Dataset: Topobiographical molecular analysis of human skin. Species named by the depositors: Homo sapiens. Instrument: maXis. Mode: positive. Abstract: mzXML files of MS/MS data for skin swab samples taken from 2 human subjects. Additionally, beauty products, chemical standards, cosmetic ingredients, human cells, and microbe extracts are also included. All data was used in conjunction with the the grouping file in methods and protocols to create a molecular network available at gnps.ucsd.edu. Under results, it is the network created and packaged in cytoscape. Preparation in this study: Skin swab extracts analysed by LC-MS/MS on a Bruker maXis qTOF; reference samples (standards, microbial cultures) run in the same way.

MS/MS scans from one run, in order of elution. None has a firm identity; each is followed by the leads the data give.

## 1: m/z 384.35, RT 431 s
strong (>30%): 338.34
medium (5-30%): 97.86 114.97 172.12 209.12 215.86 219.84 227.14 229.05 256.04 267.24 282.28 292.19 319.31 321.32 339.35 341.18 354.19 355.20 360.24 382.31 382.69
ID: The ion is C23H46NO3+.

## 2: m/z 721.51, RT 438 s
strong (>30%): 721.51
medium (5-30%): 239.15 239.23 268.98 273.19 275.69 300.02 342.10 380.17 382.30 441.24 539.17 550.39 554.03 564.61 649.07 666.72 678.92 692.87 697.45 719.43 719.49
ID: The ion is C36H74NaO12+. Another ion of the same compound would help confirm this.

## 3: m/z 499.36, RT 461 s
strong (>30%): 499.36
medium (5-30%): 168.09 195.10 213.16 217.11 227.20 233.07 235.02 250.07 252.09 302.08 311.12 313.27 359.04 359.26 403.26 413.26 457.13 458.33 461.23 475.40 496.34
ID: Ion formula probably C26H52NaO7+. Another ion of the same compound would help confirm this.

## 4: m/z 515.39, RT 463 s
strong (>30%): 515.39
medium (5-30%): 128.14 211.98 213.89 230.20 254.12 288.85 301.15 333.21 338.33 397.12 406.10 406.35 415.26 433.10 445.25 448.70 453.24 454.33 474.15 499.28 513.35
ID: Ion formula probably C27H56NaO7+. Another ion of the same compound would help confirm this.

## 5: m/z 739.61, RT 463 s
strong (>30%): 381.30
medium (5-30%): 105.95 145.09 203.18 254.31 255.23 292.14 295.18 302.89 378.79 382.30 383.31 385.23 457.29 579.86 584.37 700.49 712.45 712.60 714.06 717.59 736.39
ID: Ion formula probably C42H84NaO8+. Another ion of the same compound would help confirm this.

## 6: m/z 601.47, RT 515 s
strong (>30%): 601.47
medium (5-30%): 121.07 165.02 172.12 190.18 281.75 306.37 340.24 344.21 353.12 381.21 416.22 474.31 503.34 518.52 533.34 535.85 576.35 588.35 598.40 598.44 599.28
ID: Ion formula probably C32H66NaO8+. Another ion of the same compound would help confirm this.
